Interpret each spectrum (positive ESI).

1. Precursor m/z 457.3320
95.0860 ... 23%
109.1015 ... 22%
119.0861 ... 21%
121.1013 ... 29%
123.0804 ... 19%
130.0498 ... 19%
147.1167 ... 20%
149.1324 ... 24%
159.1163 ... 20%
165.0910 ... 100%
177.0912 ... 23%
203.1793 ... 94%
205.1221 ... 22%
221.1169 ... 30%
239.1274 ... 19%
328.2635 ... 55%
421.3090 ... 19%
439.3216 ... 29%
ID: Ion formula probably C29H45O4+. Estimated probability 0.53. tR 294 s.
Fragment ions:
  95.0860 C7H11+
  109.1015 C8H13+
  119.0861 C9H11+
  121.1013 C9H13+
  123.0804 C8H11O+
  147.1167 C11H15+
  149.1324 C11H17+
  159.1163 C12H15+
  165.0910 C10H13O2+
  177.0912 C11H13O2+
  203.1793 C15H23+
  205.1221 C13H17O2+
  221.1169 C13H17O3+
  239.1274 C13H19O4+
  421.3090 C29H41O2+
  439.3216 C29H43O3+

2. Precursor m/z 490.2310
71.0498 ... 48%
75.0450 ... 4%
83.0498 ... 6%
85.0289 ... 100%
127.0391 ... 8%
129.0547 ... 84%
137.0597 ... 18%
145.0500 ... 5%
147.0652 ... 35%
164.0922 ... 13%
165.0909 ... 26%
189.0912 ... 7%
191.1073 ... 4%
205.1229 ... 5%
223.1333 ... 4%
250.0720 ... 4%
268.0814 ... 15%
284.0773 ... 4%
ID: By mass alone: 165.0909 C10H13O2+, 164.0922 C6H14NO4+, 147.0652 C6H11O4+, 145.0500 C6H9O4+, 137.0597 C8H9O2+, 129.0547 C6H9O3+, 127.0391 C6H7O3+. tR 294 s.

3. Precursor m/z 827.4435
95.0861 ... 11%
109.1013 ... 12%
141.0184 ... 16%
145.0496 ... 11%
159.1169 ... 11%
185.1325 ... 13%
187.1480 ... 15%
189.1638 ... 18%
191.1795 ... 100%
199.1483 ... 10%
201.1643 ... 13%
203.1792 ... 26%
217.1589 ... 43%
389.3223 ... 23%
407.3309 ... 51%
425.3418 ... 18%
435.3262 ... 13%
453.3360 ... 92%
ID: Tentatively CC1(C)CCC2(C(=O)OC3OC(CO)C(O)C(O)C3O)CCC3(C)C(=CCC4C5(C)CCC(OC6OC(C(=O)O)C(O)C(O)C6O)C(CO)(CO)C5CCC43C)C2C1 or a related isomer (C42H66O16, [M+H]+). Estimated probability 0.58. tR 295 s.
Fragment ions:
  95.0861 C7H11+
  109.1013 C8H13+
  141.0184 C6H5O4+
  145.0496 C6H9O4+
  159.1169 C12H15+
  185.1325 C14H17+
  187.1480 C14H19+
  189.1638 C14H21+
  191.1795 C14H23+
  199.1483 C15H19+
  201.1643 C15H21+
  203.1792 C15H23+
  217.1589 C15H21O+
  407.3309 C29H43O+
  425.3418 C29H45O2+
  435.3262 C30H43O2+
  453.3360 C30H45O3+

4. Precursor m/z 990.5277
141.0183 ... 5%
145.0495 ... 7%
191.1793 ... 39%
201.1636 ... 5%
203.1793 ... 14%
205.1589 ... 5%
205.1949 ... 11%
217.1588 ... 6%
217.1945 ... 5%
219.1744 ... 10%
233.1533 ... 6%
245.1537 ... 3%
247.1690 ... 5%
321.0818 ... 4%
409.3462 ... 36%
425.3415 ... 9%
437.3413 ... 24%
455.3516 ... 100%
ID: Tentatively CC1(C)CCC2(C(=O)OC3OC(CO)C(O)C(O)C3O)CCC3(C)C(=CCC4C5(C)CCC(OC6OC(C(=O)O)C(O)C(O)C6OC6OC(CO)C(O)C(O)C6O)C(C)(CO)C5CCC43C)C2C1 or a related isomer (C48H76O20, [M+NH4]+). Likely class: Prenol lipids. Estimated probability 0.52. tR 299 s.
Candidates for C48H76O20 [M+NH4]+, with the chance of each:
  CC1(C)CCC2(C(=O)OC3OC(CO)C(O)C(O)C3O)CCC3(C)C(=CCC4C5(C)CCC(OC6OC(C(=O)O)C(O)C(O)C6OC6OC(CO)C(O)C(O)C6O)C(C)(CO)C5CCC43C)C2C1 0.10
  CC1(C)CCC2(C(=O)OC3OC(CO)C(O)C(O)C3O)CCC3(C)C(=CCC4C5(C)CCC(OC6OC(C(=O)O)C(O)C(OC7OC(CO)C(O)C(O)C7O)C6O)C(C)(CO)C5CCC43C)C2C1 0.03
  other 0.87
Fragment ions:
  141.0183 C6H5O4+
  145.0495 C6H9O4+
  191.1793 C14H23+
  201.1636 C15H21+
  203.1793 C15H23+
  205.1589 C14H21O+
  205.1949 C15H25+
  217.1588 C15H21O+
  217.1945 C16H25+
  219.1744 C15H23O+
  233.1533 C15H21O2+
  247.1690 C16H23O2+
  321.0818 C12H17O10+
  409.3462 C29H45O+
  425.3415 C29H45O2+
  437.3413 C30H45O2+
  455.3516 C30H47O3+

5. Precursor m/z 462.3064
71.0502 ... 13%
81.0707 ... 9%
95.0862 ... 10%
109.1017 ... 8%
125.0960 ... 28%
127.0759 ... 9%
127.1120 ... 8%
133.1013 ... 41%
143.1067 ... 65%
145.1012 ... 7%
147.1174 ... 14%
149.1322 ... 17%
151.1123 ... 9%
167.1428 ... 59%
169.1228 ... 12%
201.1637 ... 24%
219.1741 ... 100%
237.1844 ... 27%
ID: Ion C23H44NO8+, likely [M+NH4]+ of C23H40O8; structure open. Estimated probability 0.81. tR 301 s.
Fragment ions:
  81.0707 C6H9+
  95.0862 C7H11+
  109.1017 C8H13+
  125.0960 C8H13O+
  127.0759 C7H11O2+
  127.1120 C8H15O+
  133.1013 C10H13+
  143.1067 C8H15O2+
  145.1012 C11H13+
  147.1174 C11H15+
  149.1322 C11H17+
  151.1123 C10H15O+
  167.1428 C11H19O+
  169.1228 C10H17O2+
  201.1637 C15H21+
  219.1741 C15H23O+
  237.1844 C15H25O2+

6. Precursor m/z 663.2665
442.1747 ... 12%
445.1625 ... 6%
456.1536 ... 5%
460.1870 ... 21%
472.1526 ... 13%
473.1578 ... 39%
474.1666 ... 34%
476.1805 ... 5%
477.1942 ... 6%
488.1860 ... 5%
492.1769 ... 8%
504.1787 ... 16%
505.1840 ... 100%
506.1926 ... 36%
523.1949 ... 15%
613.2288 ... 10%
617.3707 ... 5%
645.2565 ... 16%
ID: Ion formula probably C34H39N4O10+. Estimated probability 0.50. tR 315 s.
Fragment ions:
  442.1747 C23H26N2O7+•
  460.1870 C26H26N3O5+
  472.1526 C28H24O7+•
  473.1578 C26H23N3O6+•
  474.1666 C26H24N3O6+
  476.1805 C26H26N3O6+
  488.1860 C32H26NO4+
  492.1769 C26H26N3O7+
  504.1787 C29H28O8+•
  505.1840 C27H27N3O7+•
  506.1926 C27H28N3O7+
  613.2288 C33H33N4O8+
  645.2565 C34H37N4O9+

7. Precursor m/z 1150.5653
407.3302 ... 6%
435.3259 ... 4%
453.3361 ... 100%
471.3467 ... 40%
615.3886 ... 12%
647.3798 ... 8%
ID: Ion C54H88NO25+, likely [M+NH4]+ of C54H84O25; structure open. A better scan would help confirm this. Estimated probability 0.88. tR 318 s.
Fragment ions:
  407.3302 C29H43O+
  453.3361 C30H45O3+
  471.3467 C30H47O4+
  647.3798 C36H55O10+

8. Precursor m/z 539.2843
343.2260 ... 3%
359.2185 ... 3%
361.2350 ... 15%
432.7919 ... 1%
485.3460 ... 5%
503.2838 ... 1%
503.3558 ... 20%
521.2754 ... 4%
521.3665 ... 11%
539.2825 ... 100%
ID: Ion formula probably C26H44NaO10+. A better scan would help confirm this. tR 319 s.

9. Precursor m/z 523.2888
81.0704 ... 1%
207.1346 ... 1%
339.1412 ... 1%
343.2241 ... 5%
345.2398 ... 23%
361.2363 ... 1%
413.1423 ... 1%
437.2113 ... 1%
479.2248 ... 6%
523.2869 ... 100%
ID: Ion C26H44NaO9+, likely [M+Na]+ of C26H44O9; structure open. A better scan would help confirm this. Estimated probability 0.84. tR 320 s.
Fragment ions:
  339.1412 C15H24NaO7+
  343.2241 C20H32NaO3+
  345.2398 C20H34NaO3+
  479.2248 C23H36NaO9+
  523.2869 C26H44NaO9+ precursor

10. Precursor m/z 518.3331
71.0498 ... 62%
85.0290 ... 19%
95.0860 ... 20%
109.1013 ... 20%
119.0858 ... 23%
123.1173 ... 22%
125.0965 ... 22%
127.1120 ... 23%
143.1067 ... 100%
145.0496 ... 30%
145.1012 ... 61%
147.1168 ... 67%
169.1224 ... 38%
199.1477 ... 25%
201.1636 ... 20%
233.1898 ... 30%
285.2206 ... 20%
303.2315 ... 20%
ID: Ion formula probably C26H48NO9+. A better scan would help confirm this. Estimated probability 0.61. tR 321 s.
Fragment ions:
  71.0498 C4H7O+
  85.0290 C4H5O2+
  95.0860 C7H11+
  109.1013 C8H13+
  119.0858 C9H11+
  123.1173 C9H15+
  125.0965 C8H13O+
  127.1120 C8H15O+
  143.1067 C8H15O2+
  145.0496 C6H9O4+
  145.1012 C11H13+
  147.1168 C11H15+
  169.1224 C10H17O2+
  199.1477 C15H19+
  201.1636 C15H21+
  233.1898 C16H25O+

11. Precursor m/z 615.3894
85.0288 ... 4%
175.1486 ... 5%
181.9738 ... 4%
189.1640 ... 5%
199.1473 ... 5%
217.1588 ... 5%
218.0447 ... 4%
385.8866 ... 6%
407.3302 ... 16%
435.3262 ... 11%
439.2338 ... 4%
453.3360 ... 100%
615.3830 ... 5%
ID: Ion C36H55O8+, likely [M+H]+ of C36H54O8; structure open. Estimated probability 0.83. tR 329 s.
Fragment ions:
  175.1486 C13H19+
  189.1640 C14H21+
  199.1473 C15H19+
  217.1588 C15H21O+
  407.3302 C29H43O+
  435.3262 C30H43O2+
  439.2338 C23H35O8+
  453.3360 C30H45O3+
  615.3830 C36H55O8+ precursor

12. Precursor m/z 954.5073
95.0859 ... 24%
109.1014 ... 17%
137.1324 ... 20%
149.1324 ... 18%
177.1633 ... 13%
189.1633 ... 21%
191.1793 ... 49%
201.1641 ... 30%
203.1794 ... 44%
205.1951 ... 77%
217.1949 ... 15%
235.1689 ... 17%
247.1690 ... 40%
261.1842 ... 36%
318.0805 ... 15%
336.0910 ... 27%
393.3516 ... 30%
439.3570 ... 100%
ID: By mass alone: 149.1324 C11H17+, 137.1324 C10H17+, 109.1014 C8H13+, 95.0859 C7H11+. tR 331 s.

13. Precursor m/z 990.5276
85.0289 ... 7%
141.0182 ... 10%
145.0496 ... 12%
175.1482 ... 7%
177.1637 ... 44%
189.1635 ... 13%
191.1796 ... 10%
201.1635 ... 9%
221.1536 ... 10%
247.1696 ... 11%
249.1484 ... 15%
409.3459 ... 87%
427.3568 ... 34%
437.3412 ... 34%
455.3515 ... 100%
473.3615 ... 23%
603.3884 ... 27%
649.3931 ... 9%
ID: Tentatively CC1(C)CCC2(C(=O)OC3OC(CO)C(O)C(O)C3O)CCC3(C)C(=CCC4C5(C)CCC(OC6OC(C(=O)O)C(O)C(O)C6OC6OC(CO)C(O)C(O)C6O)C(C)(CO)C5CCC43C)C2C1 or a related isomer (C48H76O20, [M+NH4]+). Likely class: Prenol lipids. Estimated probability 0.52. tR 333 s.
Candidates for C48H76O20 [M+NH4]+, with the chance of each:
  CC1(C)CCC2(C(=O)OC3OC(CO)C(O)C(O)C3O)CCC3(C)C(=CCC4C5(C)CCC(OC6OC(C(=O)O)C(O)C(O)C6OC6OC(CO)C(O)C(O)C6O)C(C)(CO)C5CCC43C)C2C1 0.10
  CC1(C)CCC2(C(=O)OC3OC(CO)C(O)C(O)C3O)CCC3(C)C(=CCC4C5(C)CCC(OC6OC(C(=O)O)C(O)C(OC7OC(CO)C(O)C(O)C7O)C6O)C(C)(CO)C5CCC43C)C2C1 0.03
  other 0.87
Fragment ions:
  85.0289 C4H5O2+
  141.0182 C6H5O4+
  145.0496 C6H9O4+
  175.1482 C13H19+
  177.1637 C13H21+
  189.1635 C14H21+
  191.1796 C14H23+
  201.1635 C15H21+
  221.1536 C14H21O2+
  247.1696 C16H23O2+
  249.1484 C15H21O3+
  409.3459 C29H45O+
  427.3568 C29H47O2+
  437.3412 C30H45O2+
  455.3515 C30H47O3+
  473.3615 C30H49O4+
  603.3884 C35H55O8+
  649.3931 C36H57O10+

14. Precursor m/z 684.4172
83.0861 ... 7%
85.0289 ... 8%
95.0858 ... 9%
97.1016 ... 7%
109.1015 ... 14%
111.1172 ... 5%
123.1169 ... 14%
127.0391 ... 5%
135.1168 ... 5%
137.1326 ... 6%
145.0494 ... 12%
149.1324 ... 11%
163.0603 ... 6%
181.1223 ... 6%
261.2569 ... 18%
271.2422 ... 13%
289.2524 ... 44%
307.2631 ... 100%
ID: Ion C32H62NO14+, likely [M+NH4]+ of C32H58O14; structure open. Estimated probability 0.85. tR 334 s.
Fragment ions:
  83.0861 C6H11+
  85.0289 C4H5O2+
  95.0858 C7H11+
  97.1016 C7H13+
  109.1015 C8H13+
  111.1172 C8H15+
  123.1169 C9H15+
  127.0391 C6H7O3+
  135.1168 C10H15+
  137.1326 C10H17+
  145.0494 C6H9O4+
  149.1324 C11H17+
  163.0603 C6H11O5+
  181.1223 C11H17O2+
  261.2569 C19H33+
  271.2422 C20H31+
  289.2524 C20H33O+
  307.2631 C20H35O2+

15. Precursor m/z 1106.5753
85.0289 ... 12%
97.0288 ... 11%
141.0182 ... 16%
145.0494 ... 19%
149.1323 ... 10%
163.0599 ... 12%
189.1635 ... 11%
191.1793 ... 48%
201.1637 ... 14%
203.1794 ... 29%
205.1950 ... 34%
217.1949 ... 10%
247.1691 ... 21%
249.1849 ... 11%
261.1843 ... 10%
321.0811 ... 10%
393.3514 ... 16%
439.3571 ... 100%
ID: Ion C53H88NO23+, likely [M+NH4]+ of C53H84O23; structure open. Estimated probability 0.95. tR 343 s.
Candidates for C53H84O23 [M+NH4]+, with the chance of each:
  CC1(C)CCC2(C(=O)OC3OC(CO)C(O)C(O)C3O)CCC3(C)C(=CCC4C5(C)CCC(OC6OC(C(=O)O)C(O)C(OC7OC(CO)C(O)C(O)C7O)C6OC6OC(CO)C(O)C6O)C(C)(C)C5CCC43C)C2C1 0.07
  Kalopanax-Saponin F, CC1(C)CCC2(C(=O)OC3OC(CO)C(O)C(O)C3O)CCC3(C)C(=CCC4C5(C)CCC(OC6OC(C(=O)O)C(O)C(OC7OC(CO)C(O)C(O)C7O)C6OC6OCC(O)C(O)C6O)C(C)(C)C5CCC43C)C2C1 0.05
  Tarasaponin IV, CC1(C)CCC2(C(=O)OC3OC(CO)C(O)C(O)C3O)CCC3(C)C(=CCC4C5(C)CCC(OC6OC(C(=O)O)C(OC7OC(CO)C(O)C7O)C(O)C6OC6OC(CO)C(O)C(O)C6O)C(C)(C)C5CCC43C)C2C1 0.04
  other 0.84
Fragment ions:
  85.0289 C4H5O2+
  97.0288 C5H5O2+
  141.0182 C6H5O4+
  145.0494 C6H9O4+
  149.1323 C11H17+
  163.0599 C6H11O5+
  189.1635 C14H21+
  191.1793 C14H23+
  201.1637 C15H21+
  203.1794 C15H23+
  205.1950 C15H25+
  217.1949 C16H25+
  247.1691 C16H23O2+
  249.1849 C16H25O2+
  261.1843 C17H25O2+
  321.0811 C12H17O10+
  393.3514 C29H45+
  439.3571 C30H47O2+

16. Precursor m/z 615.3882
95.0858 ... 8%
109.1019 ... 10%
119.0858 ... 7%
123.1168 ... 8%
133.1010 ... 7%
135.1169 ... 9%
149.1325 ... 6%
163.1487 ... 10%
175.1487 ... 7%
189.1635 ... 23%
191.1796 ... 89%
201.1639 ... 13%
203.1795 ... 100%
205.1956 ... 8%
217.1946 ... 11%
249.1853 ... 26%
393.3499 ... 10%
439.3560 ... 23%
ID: Tentatively Calenduloside E, CC1(C)CCC2(C(=O)O)CCC3(C)C(=CCC4C5(C)CCC(OC6OC(C(=O)O)C(O)C(O)C6O)C(C)(C)C5CCC43C)C2C1 or a related isomer (C36H56O9, [M+H-H2O]+). Estimated probability 0.58. tR 357 s.
Candidates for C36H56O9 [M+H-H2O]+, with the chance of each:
  Calenduloside E, CC1(C)CCC2(C(=O)O)CCC3(C)C(=CCC4C5(C)CCC(OC6OC(C(=O)O)C(O)C(O)C6O)C(C)(C)C5CCC43C)C2C1 0.58
  CC1CCC2(C(=O)O)CCC3(C)C(=CCC4C5(C)CCC(OC(=O)C(O)C(O)C(O)C(O)C=O)C(C)(C)C5CCC43C)C2C1C 0.06
  CC1(C)CCC2(C(=O)OC3OC(C(=O)O)C(O)C(O)C3O)CCC3(C)C(=CCC4C5(C)CCC(O)C(C)(C)C5CCC43C)C2C1 (in silico) 0.04
  other 0.32
Fragment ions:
  95.0858 C7H11+
  109.1019 C8H13+
  119.0858 C9H11+
  123.1168 C9H15+
  133.1010 C10H13+
  135.1169 C10H15+
  149.1325 C11H17+
  163.1487 C12H19+
  175.1487 C13H19+
  189.1635 C14H21+
  191.1796 C14H23+
  201.1639 C15H21+
  203.1795 C15H23+
  205.1956 C15H25+
  217.1946 C16H25+
  249.1853 C16H25O2+
  439.3560 C30H47O2+

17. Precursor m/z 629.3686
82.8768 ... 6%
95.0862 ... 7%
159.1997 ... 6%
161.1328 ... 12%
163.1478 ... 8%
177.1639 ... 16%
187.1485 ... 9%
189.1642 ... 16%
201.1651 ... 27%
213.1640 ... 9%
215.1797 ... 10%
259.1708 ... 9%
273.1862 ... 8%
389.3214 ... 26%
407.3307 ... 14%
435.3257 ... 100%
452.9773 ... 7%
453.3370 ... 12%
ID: Ion formula probably C36H53O9+. Estimated probability 0.63. tR 366 s.
Fragment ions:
  95.0862 C7H11+
  161.1328 C12H17+
  163.1478 C12H19+
  177.1639 C13H21+
  187.1485 C14H19+
  189.1642 C14H21+
  213.1640 C16H21+
  215.1797 C16H23+
  389.3214 C29H41+
  407.3307 C29H43O+
  435.3257 C30H43O2+
  453.3370 C30H45O3+

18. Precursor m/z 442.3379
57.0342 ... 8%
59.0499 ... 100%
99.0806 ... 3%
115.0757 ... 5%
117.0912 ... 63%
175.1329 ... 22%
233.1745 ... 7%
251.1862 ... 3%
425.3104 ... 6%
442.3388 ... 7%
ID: [M+NH4]+ of C21H44O8, probably PPG (7), CC(O)COC(C)COC(C)COC(C)COC(C)COC(C)COC(C)CO. Estimated probability 0.86. tR 372 s.
Candidates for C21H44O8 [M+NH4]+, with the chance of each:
  PPG (7), CC(O)COC(C)COC(C)COC(C)COC(C)COC(C)COC(C)CO 0.86
  CC(O)COCC(C)OCC(C)OCC(C)OCC(C)OCC(C)OCC(C)O 0.03
  other 0.11
Fragment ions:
  57.0342 C3H5O+
  59.0499 C3H7O+
  115.0757 C6H11O2+
  117.0912 C6H13O2+
  175.1329 C9H19O3+
  233.1745 C12H25O4+
  425.3104 C21H45O8+
  442.3388 C21H48NO8+ precursor

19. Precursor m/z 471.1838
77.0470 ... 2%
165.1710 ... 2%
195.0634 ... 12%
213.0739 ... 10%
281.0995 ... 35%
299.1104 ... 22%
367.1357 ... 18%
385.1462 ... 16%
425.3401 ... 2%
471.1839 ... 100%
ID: [M+Na]+ of C20H32O11, probably CC(O)CC(=O)OC(C)CC(=O)OC(C)CC(=O)OC(C)CC(=O)OC(C)CC(=O)O. Likely class: Carboxylic acids and derivatives. Estimated probability 0.78. tR 378 s.
Candidates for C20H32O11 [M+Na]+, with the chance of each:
  CC(O)CC(=O)OC(C)CC(=O)OC(C)CC(=O)OC(C)CC(=O)OC(C)CC(=O)O 0.78
  other 0.22
Fragment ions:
  195.0634 C8H12NaO4+
  213.0739 C8H14NaO5+
  281.0995 C12H18NaO6+
  299.1104 C12H20NaO7+
  367.1357 C16H24NaO8+
  385.1462 C16H26NaO9+
  471.1839 C20H32NaO11+ precursor

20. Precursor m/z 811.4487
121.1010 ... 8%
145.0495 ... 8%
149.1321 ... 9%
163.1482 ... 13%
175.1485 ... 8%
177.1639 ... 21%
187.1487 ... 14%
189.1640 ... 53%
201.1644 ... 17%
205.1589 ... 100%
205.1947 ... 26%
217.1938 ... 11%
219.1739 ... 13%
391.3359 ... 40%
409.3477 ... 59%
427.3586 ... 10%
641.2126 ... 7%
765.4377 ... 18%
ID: Ion formula probably C42H67O15+. A better scan would help confirm this. Estimated probability 0.71. tR 388 s.
Fragment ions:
  121.1010 C9H13+
  145.0495 C6H9O4+
  149.1321 C11H17+
  163.1482 C12H19+
  175.1485 C13H19+
  177.1639 C13H21+
  187.1487 C14H19+
  189.1640 C14H21+
  201.1644 C15H21+
  205.1589 C14H21O+
  205.1947 C15H25+
  219.1739 C15H23O+
  391.3359 C29H43+
  409.3477 C29H45O+

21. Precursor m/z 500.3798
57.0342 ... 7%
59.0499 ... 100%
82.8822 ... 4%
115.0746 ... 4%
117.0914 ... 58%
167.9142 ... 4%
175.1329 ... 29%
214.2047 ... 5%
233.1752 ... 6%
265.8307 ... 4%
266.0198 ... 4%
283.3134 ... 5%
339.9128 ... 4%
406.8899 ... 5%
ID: [M+NH4]+ of C24H50O9, probably PPG (8), CC(O)COC(C)COC(C)COC(C)COC(C)COC(C)COC(C)COC(C)CO. Estimated probability 0.71. tR 399 s.
Candidates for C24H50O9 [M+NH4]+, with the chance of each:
  PPG (8), CC(O)COC(C)COC(C)COC(C)COC(C)COC(C)COC(C)COC(C)CO 0.71
  CC(O)COC(C)COC(C)COC(C)COCC(C)OCC(C)OCC(C)OCC(C)O 0.06
  other 0.23
Fragment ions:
  57.0342 C3H5O+
  59.0499 C3H7O+
  117.0914 C6H13O2+
  175.1329 C9H19O3+
  233.1752 C12H25O4+

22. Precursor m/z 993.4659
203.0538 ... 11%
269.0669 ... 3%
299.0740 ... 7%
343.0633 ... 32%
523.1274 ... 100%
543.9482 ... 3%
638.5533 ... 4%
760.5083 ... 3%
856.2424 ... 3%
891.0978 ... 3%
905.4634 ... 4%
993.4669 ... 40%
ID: Ion C48H74NaO20+, likely [M+Na]+ of C48H74O20; structure open. Much of the strong signal is not assigned to this ion. tR 404 s.

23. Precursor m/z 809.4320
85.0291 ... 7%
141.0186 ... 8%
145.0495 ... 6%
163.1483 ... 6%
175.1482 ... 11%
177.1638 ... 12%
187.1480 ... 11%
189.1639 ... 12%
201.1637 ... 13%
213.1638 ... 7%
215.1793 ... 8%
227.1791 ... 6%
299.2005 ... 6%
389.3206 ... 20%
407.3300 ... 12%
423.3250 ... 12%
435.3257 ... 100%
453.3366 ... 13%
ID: Ion C42H65O15+, likely [M+H]+ of C42H64O15; structure open. Estimated probability 0.75. tR 409 s.
Fragment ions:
  85.0291 C4H5O2+
  141.0186 C6H5O4+
  145.0495 C6H9O4+
  163.1483 C12H19+
  175.1482 C13H19+
  177.1638 C13H21+
  187.1480 C14H19+
  189.1639 C14H21+
  201.1637 C15H21+
  213.1638 C16H21+
  215.1793 C16H23+
  227.1791 C17H23+
  299.2005 C20H27O2+
  389.3206 C29H41+
  407.3300 C29H43O+
  423.3250 C29H43O2+
  435.3257 C30H43O2+
  453.3366 C30H45O3+

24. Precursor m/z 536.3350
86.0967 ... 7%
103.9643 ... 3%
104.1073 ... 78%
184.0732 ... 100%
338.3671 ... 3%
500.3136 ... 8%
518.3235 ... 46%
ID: Tentatively the lipid LPC 18:2;O (C26H50NO8P, [M+H]+). Estimated probability 0.94. tR 416 s.
Fragment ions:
  86.0967 C5H12N+
  104.1073 C5H14NO+
  184.0732 C5H15NO4P+
  500.3136 C26H47NO6P+
  518.3235 C26H49NO7P+

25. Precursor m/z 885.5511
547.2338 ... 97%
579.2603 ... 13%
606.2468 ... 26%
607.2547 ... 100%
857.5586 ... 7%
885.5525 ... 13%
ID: Tentatively Pheophytin-b, C=Cc1c(C)c2cc3nc(c4c5[nH]c(cc6nc(cc1[nH]2)C(C=O)=C6CC)c(C)c5C(=O)C4C(=O)OC)C(CCC(=O)OCC=C(C)CCCC(C)CCCC(C)CCCC(C)C)C3C or a related isomer (C55H72N4O6, [M+H]+). Likely class: Tetrapyrroles and derivatives. Estimated probability 0.67. tR 450 s.
Candidates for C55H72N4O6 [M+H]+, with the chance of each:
  Pheophytin-b, C=Cc1c(C)c2cc3nc(c4c5[nH]c(cc6nc(cc1[nH]2)C(C=O)=C6CC)c(C)c5C(=O)C4C(=O)OC)C(CCC(=O)OCC=C(C)CCCC(C)CCCC(C)CCCC(C)C)C3C 0.67
  other 0.33
Fragment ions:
  547.2338 C33H31N4O4+
  579.2603 C34H35N4O5+
  606.2468 C35H34N4O6+•
  607.2547 C35H35N4O6+
  857.5586 C54H73N4O5+
  885.5525 C55H73N4O6+ precursor

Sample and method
Organism or sample type: Praecereus saxicola
Acquired on: Orbitrap Fusion
Setting: botanical garden, adult live plants
Material: leaf
Study: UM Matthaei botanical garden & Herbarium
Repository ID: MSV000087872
